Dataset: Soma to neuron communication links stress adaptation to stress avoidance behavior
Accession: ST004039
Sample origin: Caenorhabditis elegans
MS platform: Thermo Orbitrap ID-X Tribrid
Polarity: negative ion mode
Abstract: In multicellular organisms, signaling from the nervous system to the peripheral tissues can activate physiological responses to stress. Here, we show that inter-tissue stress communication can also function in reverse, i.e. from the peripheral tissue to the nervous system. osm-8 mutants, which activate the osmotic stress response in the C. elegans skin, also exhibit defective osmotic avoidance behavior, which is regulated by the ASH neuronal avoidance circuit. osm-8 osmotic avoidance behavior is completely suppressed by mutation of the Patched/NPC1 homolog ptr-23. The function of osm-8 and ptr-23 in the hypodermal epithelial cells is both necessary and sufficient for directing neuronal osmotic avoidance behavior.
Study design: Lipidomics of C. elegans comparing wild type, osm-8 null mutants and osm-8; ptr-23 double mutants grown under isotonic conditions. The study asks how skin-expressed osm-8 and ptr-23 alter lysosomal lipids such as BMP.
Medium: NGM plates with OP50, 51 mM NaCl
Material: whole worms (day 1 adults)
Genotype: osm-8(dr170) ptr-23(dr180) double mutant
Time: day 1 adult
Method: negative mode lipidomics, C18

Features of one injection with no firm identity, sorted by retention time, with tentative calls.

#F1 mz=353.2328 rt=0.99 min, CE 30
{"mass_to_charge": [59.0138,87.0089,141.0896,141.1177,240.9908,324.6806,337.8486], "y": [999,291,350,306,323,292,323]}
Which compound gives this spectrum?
Best ion formula, uncertain: C20H33O5-. Some main peaks are unassigned, so the spectrum may be mixed. The spectrum may be mixed.

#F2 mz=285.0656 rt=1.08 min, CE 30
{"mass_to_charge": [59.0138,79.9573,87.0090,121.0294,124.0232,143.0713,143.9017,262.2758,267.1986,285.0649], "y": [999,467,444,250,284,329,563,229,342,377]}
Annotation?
Not annotated. The spectrum may be mixed.

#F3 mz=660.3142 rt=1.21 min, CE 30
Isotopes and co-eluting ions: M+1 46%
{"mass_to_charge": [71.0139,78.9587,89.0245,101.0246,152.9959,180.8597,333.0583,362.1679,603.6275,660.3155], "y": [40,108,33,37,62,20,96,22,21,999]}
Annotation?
Tentative formulas, best first: C31H51NO12P- (score 0.86, explains 85%). The first would be C31H52NO12P as [M-H]-. Assuming C31H51NO12P-: peaks explained: 152.9959 C3H6O5P-, 101.0246 C4H5O3-, 89.0245 C3H5O3-, 78.9587 O3P-, 71.0139 C3H3O2-.

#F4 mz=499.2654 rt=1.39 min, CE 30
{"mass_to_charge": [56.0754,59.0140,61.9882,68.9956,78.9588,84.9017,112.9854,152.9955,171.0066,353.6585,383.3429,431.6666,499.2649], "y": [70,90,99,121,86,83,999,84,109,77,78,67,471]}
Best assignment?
Best ion formula, uncertain: C25H41NO7P-. The selected precursor is its M+1 isotope peak. The spectrum may be mixed.

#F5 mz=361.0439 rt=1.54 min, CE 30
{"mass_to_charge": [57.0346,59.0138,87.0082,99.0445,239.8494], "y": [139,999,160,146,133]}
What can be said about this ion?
Tentative formulas, best first: C18H18BrO3- (score 0.16, explains 54%). The spectrum may be mixed.

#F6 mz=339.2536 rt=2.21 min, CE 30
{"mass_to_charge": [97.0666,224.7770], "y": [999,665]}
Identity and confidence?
Best ion formula, uncertain: C20H35O4-. This ion alone may not settle the call. Estimated probability 0.84. The spectrum may be mixed.
Fragment ions: 97.0666 C6H9O-

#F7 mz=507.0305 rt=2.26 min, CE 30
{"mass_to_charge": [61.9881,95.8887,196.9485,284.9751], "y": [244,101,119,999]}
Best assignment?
Likely inorganic or metal-containing ion. Estimated probability 0.65.

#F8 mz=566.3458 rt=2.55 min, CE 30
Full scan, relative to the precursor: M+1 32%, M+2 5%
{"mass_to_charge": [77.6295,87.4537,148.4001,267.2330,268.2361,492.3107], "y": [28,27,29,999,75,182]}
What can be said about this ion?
Composition C27H53NO9P-; not identified further. Likely class: Glycerophospholipids. Estimated probability 1.00.
Fragment ions: 267.2330 C17H31O2- | 492.3107 C24H47NO7P-

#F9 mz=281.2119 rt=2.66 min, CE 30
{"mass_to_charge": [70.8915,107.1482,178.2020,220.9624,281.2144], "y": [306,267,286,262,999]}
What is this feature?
Best ion formula, uncertain: C17H29O3-. This ion alone may not settle the call. The spectrum may be mixed.

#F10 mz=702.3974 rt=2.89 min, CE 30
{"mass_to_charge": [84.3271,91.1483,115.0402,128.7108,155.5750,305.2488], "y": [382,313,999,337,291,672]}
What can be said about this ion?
Best ion formula, uncertain: C35H61NO11P-. This ion alone may not settle the call. Estimated probability 0.77.
Fragment ions: 115.0402 C5H7O3- | 305.2488 C20H33O2-

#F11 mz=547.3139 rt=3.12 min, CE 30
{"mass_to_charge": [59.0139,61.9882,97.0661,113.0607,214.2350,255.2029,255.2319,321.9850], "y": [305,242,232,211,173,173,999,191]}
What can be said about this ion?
Not annotated. The spectrum may be mixed.

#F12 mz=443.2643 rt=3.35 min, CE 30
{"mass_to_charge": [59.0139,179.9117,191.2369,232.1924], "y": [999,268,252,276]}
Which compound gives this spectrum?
Best ion formula, uncertain: C23H39O8-. Estimated probability 0.64. The spectrum may be mixed.
Fragment ions: 59.0139 C2H3O2-

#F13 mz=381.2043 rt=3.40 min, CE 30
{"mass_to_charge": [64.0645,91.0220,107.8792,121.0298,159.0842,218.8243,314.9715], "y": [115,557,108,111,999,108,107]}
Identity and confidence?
Best ion formula, uncertain: C18H34ClO6-. This ion alone may not settle the call. The spectrum may be mixed.

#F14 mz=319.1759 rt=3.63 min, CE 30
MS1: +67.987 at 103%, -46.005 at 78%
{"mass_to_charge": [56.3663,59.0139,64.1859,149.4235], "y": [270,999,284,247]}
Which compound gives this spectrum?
Composition C15H27O7-; not identified further. A better scan would help confirm this. Estimated probability 0.96.
Fragment ions: 59.0139 C2H3O2-

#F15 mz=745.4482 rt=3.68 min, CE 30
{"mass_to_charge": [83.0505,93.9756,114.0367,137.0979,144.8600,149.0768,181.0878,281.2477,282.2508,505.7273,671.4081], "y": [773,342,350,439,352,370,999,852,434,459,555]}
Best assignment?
Best ion formula, uncertain: C38H67NO11P-. The selected precursor is its M+1 isotope peak. Estimated probability 0.77.

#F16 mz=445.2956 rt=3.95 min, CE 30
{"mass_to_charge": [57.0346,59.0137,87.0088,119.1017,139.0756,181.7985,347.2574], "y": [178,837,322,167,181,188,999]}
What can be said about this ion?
Best ion formula, uncertain: C27H41O5-. Estimated probability 0.68. The spectrum may be mixed.
Fragment ions: 57.0346 C3H5O- | 59.0137 C2H3O2- | 87.0088 C3H3O3- | 139.0756 C8H11O2-

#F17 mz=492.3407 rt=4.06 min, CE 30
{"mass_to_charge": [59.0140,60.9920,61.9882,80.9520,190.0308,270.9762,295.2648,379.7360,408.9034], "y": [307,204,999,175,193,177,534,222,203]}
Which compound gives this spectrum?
Best ion formula, uncertain: C29H47O6-. The selected precursor is its M+1 isotope peak. The spectrum may be mixed.

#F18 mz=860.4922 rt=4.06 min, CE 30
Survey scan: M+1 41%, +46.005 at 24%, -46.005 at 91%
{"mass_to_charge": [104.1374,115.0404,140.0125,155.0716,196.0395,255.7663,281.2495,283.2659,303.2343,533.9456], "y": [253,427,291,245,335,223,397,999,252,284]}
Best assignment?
Unassigned.

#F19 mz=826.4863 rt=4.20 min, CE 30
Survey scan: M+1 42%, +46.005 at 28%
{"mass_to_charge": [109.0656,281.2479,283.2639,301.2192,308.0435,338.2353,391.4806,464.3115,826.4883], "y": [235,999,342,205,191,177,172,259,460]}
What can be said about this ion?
A weak lead: PS 35:5, C41H70NO10P, [M+CH3COO]-. Estimated probability 0.53.
Fragment ions: 109.0656 C7H9O- | 281.2479 C18H33O2- | 283.2639 C18H35O2- | 826.4883 C43H73NO12P- (precursor)

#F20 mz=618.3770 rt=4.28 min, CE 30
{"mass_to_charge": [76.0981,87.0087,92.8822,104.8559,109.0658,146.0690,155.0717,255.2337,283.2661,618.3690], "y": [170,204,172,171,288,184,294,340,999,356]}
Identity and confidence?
No annotation.

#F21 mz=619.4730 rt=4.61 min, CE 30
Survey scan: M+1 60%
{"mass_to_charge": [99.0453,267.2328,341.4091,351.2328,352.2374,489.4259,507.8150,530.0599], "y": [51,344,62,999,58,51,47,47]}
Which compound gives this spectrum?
Tentative formulas, best first: C41H63O4- (score 0.58, explains 61%). The first would be C41H64O4 as [M-H]-. Assuming C41H63O4-: peaks explained: 351.2328 C24H31O2-, 267.2328 C17H31O2-, 99.0453 C5H7O2-.

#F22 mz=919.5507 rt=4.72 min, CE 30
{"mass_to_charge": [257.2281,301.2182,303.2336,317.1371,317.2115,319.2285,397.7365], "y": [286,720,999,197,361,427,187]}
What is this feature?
Best ion formula, uncertain: C50H81NO12P-. The selected precursor is its M+1 isotope peak. Estimated probability 0.65.

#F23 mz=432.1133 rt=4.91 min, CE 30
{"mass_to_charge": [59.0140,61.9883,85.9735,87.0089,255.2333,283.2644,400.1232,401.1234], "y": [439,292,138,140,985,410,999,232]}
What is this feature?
No confident match or formula. The spectrum may be mixed.

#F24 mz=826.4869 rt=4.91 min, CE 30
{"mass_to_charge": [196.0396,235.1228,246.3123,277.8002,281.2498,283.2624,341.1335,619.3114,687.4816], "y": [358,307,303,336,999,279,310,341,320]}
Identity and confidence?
Best ion formula, uncertain: C43H73NO12P-.

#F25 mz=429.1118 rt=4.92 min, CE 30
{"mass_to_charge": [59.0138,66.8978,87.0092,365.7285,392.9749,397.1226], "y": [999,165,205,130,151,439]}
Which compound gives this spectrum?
Unassigned. The spectrum may be mixed.
